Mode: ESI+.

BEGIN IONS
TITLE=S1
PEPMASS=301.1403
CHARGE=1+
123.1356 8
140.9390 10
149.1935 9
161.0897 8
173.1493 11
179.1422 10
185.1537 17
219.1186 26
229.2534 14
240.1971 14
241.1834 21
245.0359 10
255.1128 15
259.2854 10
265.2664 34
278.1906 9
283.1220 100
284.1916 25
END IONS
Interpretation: The ion is C16H22NaO4+. Another ion of the same compound would help confirm this. Much of the strong signal is not assigned to this ion. Elutes at 25.0 min.

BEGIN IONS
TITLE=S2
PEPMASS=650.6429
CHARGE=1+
266.2841 17 C18H36N+
268.2996 3
284.2948 35 C18H38NO+
302.3054 7 C18H40NO2+
366.3728 3
614.6236 6 C42H80NO+ (loss of 2 H2O)
632.6340 100 C42H82NO2+ (loss of H2O)
650.6448 3 precursor
END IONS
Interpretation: A weak lead: Cer 42:1;O2, C42H83NO3, [M+H]+. Elutes at 24.7 min.

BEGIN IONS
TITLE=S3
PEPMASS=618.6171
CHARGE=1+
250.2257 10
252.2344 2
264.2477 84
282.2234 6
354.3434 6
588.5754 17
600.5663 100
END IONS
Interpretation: The ion is C41H80NO2+. This scan alone may not settle the call. Much of the strong signal is not assigned to this ion. Elutes at 24.9 min.

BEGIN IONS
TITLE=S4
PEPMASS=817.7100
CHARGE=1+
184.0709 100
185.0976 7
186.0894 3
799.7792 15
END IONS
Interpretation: Tentative composition C47H98N2O6P+. This scan alone may not settle the call. Much of the strong signal is not assigned to this ion. Elutes at 24.6 min.

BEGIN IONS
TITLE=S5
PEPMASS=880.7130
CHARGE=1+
184.0029 100
594.4772 4
597.5002 12 C36H70O4P+
598.5176 9 C39H68NO3+
599.4384 3
697.6657 2
795.6181 2
819.7744 5
820.6436 39
821.6194 30
829.7609 2
861.7596 3
862.7280 6
END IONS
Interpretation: Probably PC O-44:4, C52H98NO7P, as [M+H]+. This scan alone may not settle the call. Elutes at 24.9 min.

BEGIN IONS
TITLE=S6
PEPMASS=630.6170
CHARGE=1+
252.2689 13 C17H34N+
264.2688 100 C18H34N+
282.2792 21 C18H36NO+
END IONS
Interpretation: A weak lead: Cer 42:2;O2, C42H81NO3, [M+H-H2O]+. Elutes at 24.4 min.

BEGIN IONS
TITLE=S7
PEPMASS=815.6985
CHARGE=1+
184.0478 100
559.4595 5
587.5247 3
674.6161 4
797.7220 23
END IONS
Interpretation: Tentative composition C47H96N2O6P+. Elutes at 25.1 min.

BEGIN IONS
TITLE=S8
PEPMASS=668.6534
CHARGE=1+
95.0853 6 C7H11+
97.1010 4
109.1010 4
123.1165 2
252.2686 7 C17H34N+
264.2686 57 C18H34N+
265.2525 20 C18H33O+
270.2788 4 C17H36NO+
282.2789 82 C18H36NO+
283.2628 6 C18H35O2+
300.2897 83 C18H38NO2+
311.2947 5 C20H39O2+
318.3003 32 C18H40NO3+
368.3884 25 C24H50NO+
614.6232 2
632.6342 26 C42H82NO2+ (loss of 2 H2O)
650.6441 100 C42H84NO3+ (loss of H2O)
END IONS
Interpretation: Probably Cer 42:0;O3, C42H85NO4, as [M+H]+. Elutes at 24.8 min.

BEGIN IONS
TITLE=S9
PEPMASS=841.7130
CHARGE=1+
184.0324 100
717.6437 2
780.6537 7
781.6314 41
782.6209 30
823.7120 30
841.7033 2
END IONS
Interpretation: Tentative composition C49H98N2O6P+. This scan alone may not settle the call. Elutes at 24.4 min.

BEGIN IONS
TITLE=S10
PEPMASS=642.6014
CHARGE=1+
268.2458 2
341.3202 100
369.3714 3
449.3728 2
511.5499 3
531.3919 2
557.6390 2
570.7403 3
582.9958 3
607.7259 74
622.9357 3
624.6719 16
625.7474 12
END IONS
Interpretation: Tentative composition C39H80NO5+. Elutes at 25.0 min.

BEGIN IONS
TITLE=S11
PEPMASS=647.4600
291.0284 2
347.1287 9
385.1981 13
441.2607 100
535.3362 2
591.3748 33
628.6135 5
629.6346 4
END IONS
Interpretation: Tentative composition C42H64O3P+. This scan alone may not settle the call. Elutes at 24.7 min.

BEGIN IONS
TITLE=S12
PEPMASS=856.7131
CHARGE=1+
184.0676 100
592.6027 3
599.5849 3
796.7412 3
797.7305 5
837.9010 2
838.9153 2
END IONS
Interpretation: Tentative composition C50H99NO7P+. This scan alone may not settle the call. Much of the strong signal is not assigned to this ion. Elutes at 24.9 min.

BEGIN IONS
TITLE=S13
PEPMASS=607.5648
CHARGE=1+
95.0853 30 C7H11+
96.0886 2
97.1010 16 C7H13+
109.1011 24 C8H13+
110.1045 1
111.1168 10 C8H15+
123.1169 15 C9H15+
124.1202 1
125.1325 2 C9H17+
137.1326 8 C10H17+
151.1483 3 C11H19+
165.1640 2 C12H21+
179.1795 1
193.1953 1
249.2578 5 C18H33+
267.2686 17 C18H35O+
268.2719 2
607.5663 100 precursor
END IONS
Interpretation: The ion is C39H75O4+. Likely class: Glycerolipids. Elutes at 25.0 min.

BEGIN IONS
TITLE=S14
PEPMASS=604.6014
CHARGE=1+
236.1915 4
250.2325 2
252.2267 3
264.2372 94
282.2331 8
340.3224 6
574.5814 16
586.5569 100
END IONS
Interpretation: The ion is C40H78NO2+. This scan alone may not settle the call. Much of the strong signal is not assigned to this ion. Elutes at 24.5 min.

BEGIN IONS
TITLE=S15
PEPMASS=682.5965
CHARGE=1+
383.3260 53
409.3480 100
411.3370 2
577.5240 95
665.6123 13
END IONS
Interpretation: The ion is C41H80NO6+. This scan alone may not settle the call. Elutes at 24.7 min.

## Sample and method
MS platform: LTQ Velos ETD
Method: LC-MS/MS lipidomics, positive mode
Run type: pooled QC
Study: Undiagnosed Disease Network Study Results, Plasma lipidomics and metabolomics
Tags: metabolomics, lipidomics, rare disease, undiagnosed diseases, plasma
